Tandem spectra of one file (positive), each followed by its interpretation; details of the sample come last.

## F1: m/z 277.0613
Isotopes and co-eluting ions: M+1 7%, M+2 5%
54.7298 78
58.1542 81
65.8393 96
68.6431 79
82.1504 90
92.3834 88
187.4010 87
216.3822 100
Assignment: Composition C8H18KN2O4S+; not identified further. This ion alone may not settle the call. Some main peaks are unassigned, so the spectrum may be mixed. RT = 575 s Energy setting: 50.

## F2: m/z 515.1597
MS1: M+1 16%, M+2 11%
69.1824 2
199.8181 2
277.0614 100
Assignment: Composition C16H36KN4O8S2+; not identified further. This ion alone may not settle the call. RT = 575 s Energy setting: 50.

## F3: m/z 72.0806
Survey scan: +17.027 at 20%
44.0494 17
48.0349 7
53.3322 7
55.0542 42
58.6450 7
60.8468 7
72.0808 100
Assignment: Likely formula C4H9N ([M+H]+, ion C4H10N+). RT = 576 s Energy setting: 50.
Candidates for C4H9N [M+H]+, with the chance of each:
  Pyrrolidine, C1CCNC1 (0.18)
  other (0.82)

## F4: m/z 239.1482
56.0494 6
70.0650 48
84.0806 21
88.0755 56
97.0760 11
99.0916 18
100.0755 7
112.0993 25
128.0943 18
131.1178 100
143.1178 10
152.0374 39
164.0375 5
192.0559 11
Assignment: Fragments with one fitting formula: 131.1178 C6H15N2O+, 99.0916 C5H11N2+, 88.0755 C4H10NO+, 84.0806 C5H10N+, 70.0650 C4H8N+. Commonly read as 84.0806 (lysine or pipecolate immonium), 70.0650 (proline immonium), though other structures fit. The spectrum may be mixed. RT = 576 s Energy setting: 50.

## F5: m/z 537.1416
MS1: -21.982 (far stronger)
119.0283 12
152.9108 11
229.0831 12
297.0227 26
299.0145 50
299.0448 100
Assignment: Tentative composition C16H35KN4NaO8S2+. This ion alone may not settle the call. RT = 576 s Energy setting: 50.

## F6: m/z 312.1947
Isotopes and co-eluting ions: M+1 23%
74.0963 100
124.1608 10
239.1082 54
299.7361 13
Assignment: Tentative composition C20H26NO2+. A better scan would help confirm this. RT = 576 s Energy setting: 50.
Candidates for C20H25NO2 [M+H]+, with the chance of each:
  4-(diethylamino)-2,2-diphenylbutanoic acid, CCN(CC)CCC(C(=O)O)(c1ccccc1)c1ccccc1 (0.12)
  other (0.88)

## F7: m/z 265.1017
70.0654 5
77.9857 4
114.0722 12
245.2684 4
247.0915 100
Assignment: Losses from the precursor: H2O to 247.0915. RT = 578 s Energy setting: 50.

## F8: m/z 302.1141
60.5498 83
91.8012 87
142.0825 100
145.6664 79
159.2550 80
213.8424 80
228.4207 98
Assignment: Tentative composition C10H21N3NaO4S+. This ion alone may not settle the call. Some main peaks are unassigned, so the spectrum may be mixed. RT = 578 s Energy setting: 50.

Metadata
Instrument: Thermo Orbitrap Exploris 240
Run type: pooled QC
Sample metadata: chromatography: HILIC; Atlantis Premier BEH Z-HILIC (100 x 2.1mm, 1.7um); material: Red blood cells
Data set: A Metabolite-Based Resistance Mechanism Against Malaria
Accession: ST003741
